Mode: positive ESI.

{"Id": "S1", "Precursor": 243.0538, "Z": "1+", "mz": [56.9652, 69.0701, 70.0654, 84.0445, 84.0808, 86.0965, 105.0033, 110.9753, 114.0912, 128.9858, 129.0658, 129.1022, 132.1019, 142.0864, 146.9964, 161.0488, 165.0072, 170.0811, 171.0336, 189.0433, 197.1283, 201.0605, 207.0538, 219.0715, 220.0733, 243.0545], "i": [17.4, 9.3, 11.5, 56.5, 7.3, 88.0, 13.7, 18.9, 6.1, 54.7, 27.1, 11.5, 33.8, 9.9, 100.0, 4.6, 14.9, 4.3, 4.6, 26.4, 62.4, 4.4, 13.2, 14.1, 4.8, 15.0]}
Precursor loses C6H6 to 165.0072. Fragments with one fitting formula: 142.0864 C7H12NO2+, 129.0658 C5H9N2O2+, 84.0808 C5H10N+, 84.0445 C4H6NO+, 70.0654 C4H8N+, 69.0701 C5H9+. Often a marker: 84.0445 (glutamate or glutamine fragment); isomers are possible. RT = 1.5 min

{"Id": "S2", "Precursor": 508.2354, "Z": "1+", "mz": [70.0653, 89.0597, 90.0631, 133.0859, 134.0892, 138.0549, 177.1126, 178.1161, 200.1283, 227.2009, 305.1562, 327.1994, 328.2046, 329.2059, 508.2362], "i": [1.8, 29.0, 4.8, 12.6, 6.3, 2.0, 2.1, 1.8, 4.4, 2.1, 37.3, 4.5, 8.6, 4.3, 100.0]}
Ion C20H39NNaO12+, likely [M+Na]+ of C20H39NO12; structure open. Estimated probability 0.82. RT = 1.5 min.
Possible structures for C20H39NO12 [M+Na]+ (probability): CC(=O)NC1C(OCCOCCOCCOCCOCCOCCO)OC(CO)C(O)C1O (in silico), p=0.21; none of these, p=0.79
Peaks: m/z 508.2362 precursor; m/z 305.1562 C12H26NaO7+; m/z 227.2009 C14H27O2+; m/z 200.1283 C10H18NO3+; m/z 177.1126 C8H17O4+; m/z 138.0549 C7H8NO2+; m/z 89.0597 C4H9O2+; m/z 70.0653 C4H8N+

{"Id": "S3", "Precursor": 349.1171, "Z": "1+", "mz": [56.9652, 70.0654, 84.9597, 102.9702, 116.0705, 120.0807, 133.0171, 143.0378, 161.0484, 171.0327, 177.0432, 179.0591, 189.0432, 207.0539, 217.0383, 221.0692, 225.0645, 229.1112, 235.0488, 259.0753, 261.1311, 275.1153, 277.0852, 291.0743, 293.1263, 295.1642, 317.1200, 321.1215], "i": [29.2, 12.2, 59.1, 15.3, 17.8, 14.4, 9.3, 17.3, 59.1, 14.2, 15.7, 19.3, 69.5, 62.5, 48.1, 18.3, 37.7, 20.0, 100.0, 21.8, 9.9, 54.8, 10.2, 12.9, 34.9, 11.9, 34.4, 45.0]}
Likely calcium adduct ion: CaC13H25O8+. Estimated probability 0.61. RT = 1.5 min

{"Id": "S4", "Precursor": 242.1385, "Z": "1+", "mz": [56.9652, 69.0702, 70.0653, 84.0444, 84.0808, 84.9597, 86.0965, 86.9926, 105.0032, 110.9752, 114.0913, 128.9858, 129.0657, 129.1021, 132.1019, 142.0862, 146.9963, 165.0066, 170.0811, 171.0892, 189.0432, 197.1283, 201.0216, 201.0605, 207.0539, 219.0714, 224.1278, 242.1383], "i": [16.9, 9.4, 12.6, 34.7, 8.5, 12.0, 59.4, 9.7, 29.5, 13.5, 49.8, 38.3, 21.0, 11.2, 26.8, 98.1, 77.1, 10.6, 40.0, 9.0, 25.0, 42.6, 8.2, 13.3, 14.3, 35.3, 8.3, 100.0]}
Ion C12H20NO4+, likely [M+H]+ of C12H19NO4; structure open. RT = 1.6 min

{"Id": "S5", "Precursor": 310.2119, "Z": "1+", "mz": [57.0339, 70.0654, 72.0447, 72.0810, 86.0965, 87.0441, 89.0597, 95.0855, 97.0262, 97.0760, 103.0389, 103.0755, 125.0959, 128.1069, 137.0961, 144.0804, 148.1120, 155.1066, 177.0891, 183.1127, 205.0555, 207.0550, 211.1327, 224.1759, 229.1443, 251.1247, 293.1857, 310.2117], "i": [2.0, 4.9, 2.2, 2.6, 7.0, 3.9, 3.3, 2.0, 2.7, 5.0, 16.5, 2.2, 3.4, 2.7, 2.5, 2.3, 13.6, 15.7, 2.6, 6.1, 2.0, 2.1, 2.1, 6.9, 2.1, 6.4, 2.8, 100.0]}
Best ion formula, uncertain: C16H28N3O3+. A better scan would help confirm this. Estimated probability 0.68. RT = 1.6 min.
Peaks: m/z 310.2117 precursor; m/z 293.1857 C16H25N2O3+ loss of NH3; m/z 224.1759 C12H22N3O+ loss of C4H6O2; m/z 211.1327 C12H19O3+ loss of C4H9N3; m/z 183.1127 C9H15N2O2+; m/z 177.0891 C9H11N3O+•; m/z 155.1066 C9H15O2+; m/z 148.1120 C10H14N+; m/z 144.0804 C10H10N+; m/z 137.0961 C9H13O+; m/z 128.1069 C7H14NO+; m/z 125.0959 C8H13O+; m/z 103.0755 C5H11O2+; m/z 103.0389 C4H7O3+; m/z 97.0760 C5H9N2+; m/z 97.0262 C3H3N3O+•; m/z 95.0855 C7H11+; m/z 87.0441 C4H7O2+; m/z 86.0965 C5H12N+; m/z 72.0810 C4H10N+; m/z 72.0447 C3H6NO+; m/z 70.0654 C4H8N+; m/z 57.0339 C3H5O+

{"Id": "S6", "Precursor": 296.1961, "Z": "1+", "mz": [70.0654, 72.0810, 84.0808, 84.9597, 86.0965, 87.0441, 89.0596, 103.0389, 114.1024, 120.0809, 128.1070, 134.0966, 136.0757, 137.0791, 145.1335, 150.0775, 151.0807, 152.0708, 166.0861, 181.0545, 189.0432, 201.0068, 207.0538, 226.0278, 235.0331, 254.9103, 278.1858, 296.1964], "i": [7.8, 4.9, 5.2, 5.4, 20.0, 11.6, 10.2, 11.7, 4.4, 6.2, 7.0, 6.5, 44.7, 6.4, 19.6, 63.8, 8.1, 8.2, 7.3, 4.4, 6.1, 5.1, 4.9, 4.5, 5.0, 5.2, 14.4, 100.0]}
Best ion formula, uncertain: C15H26N3O3+. This ion alone may not settle the call. Estimated probability 0.55. RT = 1.6 min.
Peaks: m/z 296.1964 precursor; m/z 278.1858 C15H24N3O2+ loss of H2O; m/z 166.0861 C9H12NO2+; m/z 152.0708 C8H10NO2+; m/z 145.1335 C7H17N2O+; m/z 136.0757 C8H10NO+; m/z 134.0966 C9H12N+; m/z 128.1070 C7H14NO+; m/z 120.0809 C8H10N+; m/z 114.1024 C5H12N3+; m/z 103.0389 C4H7O3+; m/z 87.0441 C4H7O2+; m/z 86.0965 C5H12N+; m/z 84.0808 C5H10N+; m/z 72.0810 C4H10N+; m/z 70.0654 C4H8N+

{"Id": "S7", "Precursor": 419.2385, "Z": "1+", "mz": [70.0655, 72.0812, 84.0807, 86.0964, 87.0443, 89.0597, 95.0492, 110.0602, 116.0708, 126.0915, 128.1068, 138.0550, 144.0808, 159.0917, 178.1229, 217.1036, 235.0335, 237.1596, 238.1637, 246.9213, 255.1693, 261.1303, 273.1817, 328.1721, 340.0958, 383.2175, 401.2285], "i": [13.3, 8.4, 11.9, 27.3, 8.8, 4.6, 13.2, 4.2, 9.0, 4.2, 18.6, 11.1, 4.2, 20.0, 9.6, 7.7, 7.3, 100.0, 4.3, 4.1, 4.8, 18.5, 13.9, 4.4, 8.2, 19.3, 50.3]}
Ion C19H35N2O8+, likely [M+H]+ of C19H34N2O8; structure open. Estimated probability 0.74. RT = 1.7 min.
Peaks: m/z 401.2285 C19H33N2O7+ loss of H2O; m/z 383.2175 C19H31N2O6+ loss of 2 H2O; m/z 273.1817 C13H25N2O4+; m/z 255.1693 C13H23N2O3+; m/z 237.1596 C13H21N2O2+; m/z 178.1229 C11H16NO+; m/z 159.0917 C10H11N2+; m/z 144.0808 C10H10N+; m/z 138.0550 C7H8NO2+; m/z 128.1068 C7H14NO+; m/z 126.0915 C7H12NO+; m/z 116.0708 C5H10NO2+; m/z 110.0602 C6H8NO+; m/z 95.0492 C6H7O+; m/z 89.0597 C4H9O2+; m/z 87.0443 C4H7O2+; m/z 86.0964 C5H12N+; m/z 84.0807 C5H10N+; m/z 72.0812 C4H10N+; m/z 70.0655 C4H8N+

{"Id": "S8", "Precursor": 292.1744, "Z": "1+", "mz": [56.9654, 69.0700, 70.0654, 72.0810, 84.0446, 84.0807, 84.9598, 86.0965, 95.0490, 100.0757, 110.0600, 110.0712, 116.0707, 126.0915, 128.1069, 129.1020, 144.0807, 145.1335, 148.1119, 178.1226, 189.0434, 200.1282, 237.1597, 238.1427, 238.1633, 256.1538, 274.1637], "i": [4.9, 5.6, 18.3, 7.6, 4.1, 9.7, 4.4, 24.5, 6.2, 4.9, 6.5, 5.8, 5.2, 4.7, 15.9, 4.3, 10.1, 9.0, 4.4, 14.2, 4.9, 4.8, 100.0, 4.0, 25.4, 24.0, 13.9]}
Best ion formula, uncertain: C13H26NO6+. A better scan would help confirm this. RT = 1.7 min

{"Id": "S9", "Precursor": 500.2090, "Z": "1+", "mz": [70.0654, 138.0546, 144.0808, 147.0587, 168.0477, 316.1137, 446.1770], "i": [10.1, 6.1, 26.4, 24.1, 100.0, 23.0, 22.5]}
Precursor loses 3 H2O to 446.1770. Fragments with one fitting formula: 144.0808 C10H10N+, 138.0546 C7H8NO2+, 70.0654 C4H8N+. RT = 1.7 min

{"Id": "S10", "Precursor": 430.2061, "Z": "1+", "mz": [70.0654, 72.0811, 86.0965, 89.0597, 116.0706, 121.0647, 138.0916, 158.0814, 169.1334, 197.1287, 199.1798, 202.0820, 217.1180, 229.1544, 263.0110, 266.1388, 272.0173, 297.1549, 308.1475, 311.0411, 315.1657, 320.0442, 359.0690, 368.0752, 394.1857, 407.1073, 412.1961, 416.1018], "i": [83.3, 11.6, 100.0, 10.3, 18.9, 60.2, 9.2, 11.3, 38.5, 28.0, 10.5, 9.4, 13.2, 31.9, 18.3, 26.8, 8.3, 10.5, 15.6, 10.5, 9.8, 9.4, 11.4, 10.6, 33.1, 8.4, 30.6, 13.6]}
Ranked ion formulas (unconfirmed): C19H29N5NaO5+ 0.14. Precursor loses H2O to 412.1961, 2 H2O to 394.1857. Fragments with one fitting formula: 169.1334 C9H17N2O+, 158.0814 C7H12NO3+, 138.0916 C8H12NO+, 121.0647 C8H9O+, 116.0706 C5H10NO2+, 89.0597 C4H9O2+, 86.0965 C5H12N+, 72.0811 C4H10N+, 70.0654 C4H8N+. Often a marker: 70.0654 (proline immonium); isomers are possible. RT = 1.7 min

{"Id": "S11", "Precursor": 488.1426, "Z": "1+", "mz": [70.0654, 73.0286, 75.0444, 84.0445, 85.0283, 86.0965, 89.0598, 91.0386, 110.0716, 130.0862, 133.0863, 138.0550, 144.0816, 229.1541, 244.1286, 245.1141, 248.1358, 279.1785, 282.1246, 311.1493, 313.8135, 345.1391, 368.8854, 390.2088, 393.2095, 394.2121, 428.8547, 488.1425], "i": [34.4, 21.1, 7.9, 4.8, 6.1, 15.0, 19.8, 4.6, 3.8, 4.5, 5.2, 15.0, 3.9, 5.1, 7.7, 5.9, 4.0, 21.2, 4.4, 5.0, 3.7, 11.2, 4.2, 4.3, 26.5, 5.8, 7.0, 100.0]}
Ranked ion formulas (unconfirmed): C20H31N3O5PS2+ 0.08. Fragments with one fitting formula: 138.0550 C7H8NO2+, 130.0862 C6H12NO2+, 91.0386 C3H7O3+, 89.0598 C4H9O2+, 86.0965 C5H12N+, 85.0283 C4H5O2+, 84.0445 C4H6NO+, 75.0444 C3H7O2+, 73.0286 C3H5O2+, 70.0654 C4H8N+. Often a marker: 89.0598 (polyethylene glycol unit), 86.0965 (leucine or isoleucine immonium), 70.0654 (proline immonium); isomers are possible. RT = 1.7 min

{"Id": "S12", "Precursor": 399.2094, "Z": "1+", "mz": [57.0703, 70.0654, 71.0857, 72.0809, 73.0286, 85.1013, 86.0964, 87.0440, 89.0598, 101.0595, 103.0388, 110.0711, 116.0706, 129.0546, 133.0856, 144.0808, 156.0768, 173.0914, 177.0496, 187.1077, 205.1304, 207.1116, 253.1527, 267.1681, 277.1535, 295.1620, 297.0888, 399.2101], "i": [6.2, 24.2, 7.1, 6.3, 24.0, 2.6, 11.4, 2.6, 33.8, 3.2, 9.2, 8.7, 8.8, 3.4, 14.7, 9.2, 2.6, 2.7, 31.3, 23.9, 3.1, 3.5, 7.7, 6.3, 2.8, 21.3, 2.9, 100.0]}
Precursor loses C5H8O4 to 267.1681, C6H10O4 to 253.1527. Fragments with one fitting formula: 173.0914 C7H13N2O3+, 156.0768 C6H10N3O2+, 144.0808 C10H10N+, 129.0546 C6H9O3+, 116.0706 C5H10NO2+, 110.0711 C5H8N3+, 103.0388 C4H7O3+, 101.0595 C5H9O2+, 89.0598 C4H9O2+, 87.0440 C4H7O2+, 86.0964 C5H12N+, 85.1013 C6H13+, 73.0286 C3H5O2+, 72.0809 C4H10N+, 71.0857 C5H11+, 70.0654 C4H8N+, 57.0703 C4H9+. Often a marker: 110.0711 (histidine immonium), 89.0598 (polyethylene glycol unit), 86.0964 (leucine or isoleucine immonium); isomers are possible. RT = 1.7 min

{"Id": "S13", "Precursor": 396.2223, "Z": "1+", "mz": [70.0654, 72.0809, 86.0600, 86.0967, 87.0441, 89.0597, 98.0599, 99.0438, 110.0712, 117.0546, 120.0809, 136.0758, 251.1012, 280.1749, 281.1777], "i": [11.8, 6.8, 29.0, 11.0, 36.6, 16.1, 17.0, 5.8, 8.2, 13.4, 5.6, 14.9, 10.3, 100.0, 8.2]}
Ranked ion formulas (unconfirmed): C17H34NO9+ 0.68. Under C17H34NO9+: fragments: 280.1749 C12H26NO6+, 117.0546 C5H9O3+, 99.0438 C5H7O2+, 89.0597 C4H9O2+, 87.0441 C4H7O2+. RT = 1.7 min

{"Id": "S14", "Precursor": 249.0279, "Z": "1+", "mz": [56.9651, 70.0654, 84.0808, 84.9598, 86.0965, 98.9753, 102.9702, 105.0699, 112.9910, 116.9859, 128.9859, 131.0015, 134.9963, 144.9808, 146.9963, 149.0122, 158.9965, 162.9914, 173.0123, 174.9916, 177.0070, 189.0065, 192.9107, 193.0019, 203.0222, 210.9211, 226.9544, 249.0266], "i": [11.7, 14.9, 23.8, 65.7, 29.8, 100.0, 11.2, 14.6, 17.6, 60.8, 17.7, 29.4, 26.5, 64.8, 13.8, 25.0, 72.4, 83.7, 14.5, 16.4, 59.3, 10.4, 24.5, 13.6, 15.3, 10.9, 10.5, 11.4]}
Likely calcium adduct ion: CaC7H13O7+. Estimated probability 0.58. RT = 1.7 min

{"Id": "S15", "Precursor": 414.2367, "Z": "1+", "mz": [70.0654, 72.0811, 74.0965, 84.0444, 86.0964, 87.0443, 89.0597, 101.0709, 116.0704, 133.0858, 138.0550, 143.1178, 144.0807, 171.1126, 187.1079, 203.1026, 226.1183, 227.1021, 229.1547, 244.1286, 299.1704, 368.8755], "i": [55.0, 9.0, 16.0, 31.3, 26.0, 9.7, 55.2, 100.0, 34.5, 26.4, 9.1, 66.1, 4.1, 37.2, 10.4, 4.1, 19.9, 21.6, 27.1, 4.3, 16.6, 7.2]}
Fragments with one fitting formula: 171.1126 C8H15N2O2+, 143.1178 C7H15N2O+, 138.0550 C7H8NO2+, 116.0704 C5H10NO2+, 101.0709 C4H9N2O+, 89.0597 C4H9O2+, 87.0443 C4H7O2+, 86.0964 C5H12N+, 84.0444 C4H6NO+, 74.0965 C4H12N+, 72.0811 C4H10N+, 70.0654 C4H8N+. Often a marker: 89.0597 (polyethylene glycol unit), 86.0964 (leucine or isoleucine immonium), 84.0444 (glutamate or glutamine fragment); isomers are possible. RT = 1.8 min

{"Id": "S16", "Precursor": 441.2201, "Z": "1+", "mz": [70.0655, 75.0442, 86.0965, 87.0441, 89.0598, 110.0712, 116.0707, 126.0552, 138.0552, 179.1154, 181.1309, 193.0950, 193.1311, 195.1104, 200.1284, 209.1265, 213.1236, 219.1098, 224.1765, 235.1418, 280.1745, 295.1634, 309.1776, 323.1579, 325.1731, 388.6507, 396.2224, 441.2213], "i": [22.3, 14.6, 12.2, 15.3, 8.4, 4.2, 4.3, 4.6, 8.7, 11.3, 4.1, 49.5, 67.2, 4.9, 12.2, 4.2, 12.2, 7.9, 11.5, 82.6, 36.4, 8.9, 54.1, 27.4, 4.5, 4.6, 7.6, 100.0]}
Precursor loses C5H8O4 to 309.1776, C6H10O4 to 295.1634. Fragments with one fitting formula: 138.0552 C7H8NO2+, 126.0552 C6H8NO2+, 116.0707 C5H10NO2+, 110.0712 C5H8N3+, 89.0598 C4H9O2+, 87.0441 C4H7O2+, 86.0965 C5H12N+, 75.0442 C3H7O2+, 70.0655 C4H8N+. Often a marker: 70.0655 (proline immonium); isomers are possible. RT = 1.8 min

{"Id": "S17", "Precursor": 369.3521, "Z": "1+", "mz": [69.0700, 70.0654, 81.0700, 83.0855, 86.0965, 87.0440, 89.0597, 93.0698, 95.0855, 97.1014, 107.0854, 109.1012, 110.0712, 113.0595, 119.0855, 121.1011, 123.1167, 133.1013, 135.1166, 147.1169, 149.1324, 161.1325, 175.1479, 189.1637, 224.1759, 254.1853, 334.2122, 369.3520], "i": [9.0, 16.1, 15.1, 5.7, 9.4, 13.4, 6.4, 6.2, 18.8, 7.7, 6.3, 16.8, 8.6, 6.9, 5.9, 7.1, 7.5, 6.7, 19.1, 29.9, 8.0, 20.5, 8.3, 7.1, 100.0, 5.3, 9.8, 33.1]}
Fragments with one fitting formula: 161.1325 C12H17+, 149.1324 C11H17+, 147.1169 C11H15+, 135.1166 C10H15+, 123.1167 C9H15+, 121.1011 C9H13+, 119.0855 C9H11+, 113.0595 C6H9O2+, 110.0712 C5H8N3+, 109.1012 C8H13+, 107.0854 C8H11+, 97.1014 C7H13+, 95.0855 C7H11+, 93.0698 C7H9+, 89.0597 C4H9O2+, 87.0440 C4H7O2+, 86.0965 C5H12N+, 83.0855 C6H11+, 81.0700 C6H9+, 70.0654 C4H8N+, 69.0700 C5H9+. Often a marker: 70.0654 (proline immonium); isomers are possible. RT = 1.9 min

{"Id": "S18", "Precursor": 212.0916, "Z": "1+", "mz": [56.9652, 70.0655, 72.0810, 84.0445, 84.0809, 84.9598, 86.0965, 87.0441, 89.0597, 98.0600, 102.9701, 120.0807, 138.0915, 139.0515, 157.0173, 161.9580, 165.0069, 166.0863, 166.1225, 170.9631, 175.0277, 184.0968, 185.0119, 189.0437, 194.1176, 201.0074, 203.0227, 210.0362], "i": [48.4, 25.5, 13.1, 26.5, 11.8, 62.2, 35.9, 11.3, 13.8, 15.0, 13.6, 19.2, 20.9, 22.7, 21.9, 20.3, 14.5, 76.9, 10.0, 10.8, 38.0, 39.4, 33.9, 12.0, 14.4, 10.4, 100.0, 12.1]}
Best ion formula, uncertain: C10H14NO4+. Some main peaks are unassigned, so the spectrum may be mixed. RT = 1.9 min

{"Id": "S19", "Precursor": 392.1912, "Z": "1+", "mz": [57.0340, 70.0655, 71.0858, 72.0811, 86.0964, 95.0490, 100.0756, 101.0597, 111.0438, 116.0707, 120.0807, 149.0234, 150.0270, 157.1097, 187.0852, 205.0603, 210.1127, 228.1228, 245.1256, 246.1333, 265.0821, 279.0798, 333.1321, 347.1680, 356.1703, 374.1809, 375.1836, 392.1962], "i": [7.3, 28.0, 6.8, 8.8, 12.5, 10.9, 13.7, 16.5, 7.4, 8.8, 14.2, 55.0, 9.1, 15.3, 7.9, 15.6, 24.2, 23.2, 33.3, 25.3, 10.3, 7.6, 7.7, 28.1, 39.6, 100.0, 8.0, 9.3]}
Ion C17H30NO9+, likely [M+H]+ of C17H29NO9; structure open. Estimated probability 0.75. RT = 1.9 min.
Peaks: m/z 374.1809 C17H28NO8+ loss of H2O; m/z 356.1703 C17H26NO7+ loss of 2 H2O; m/z 246.1333 C11H20NO5+; m/z 228.1228 C11H18NO4+; m/z 210.1127 C11H16NO3+; m/z 149.0234 C8H5O3+; m/z 120.0807 C8H10N+; m/z 116.0707 C5H10NO2+; m/z 111.0438 C6H7O2+; m/z 101.0597 C5H9O2+; m/z 100.0756 C5H10NO+; m/z 95.0490 C6H7O+; m/z 86.0964 C5H12N+; m/z 72.0811 C4H10N+; m/z 71.0858 C5H11+; m/z 70.0655 C4H8N+; m/z 57.0340 C3H5O+

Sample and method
Sample origin: Homo sapiens
Acquired on: Q Exactive
Study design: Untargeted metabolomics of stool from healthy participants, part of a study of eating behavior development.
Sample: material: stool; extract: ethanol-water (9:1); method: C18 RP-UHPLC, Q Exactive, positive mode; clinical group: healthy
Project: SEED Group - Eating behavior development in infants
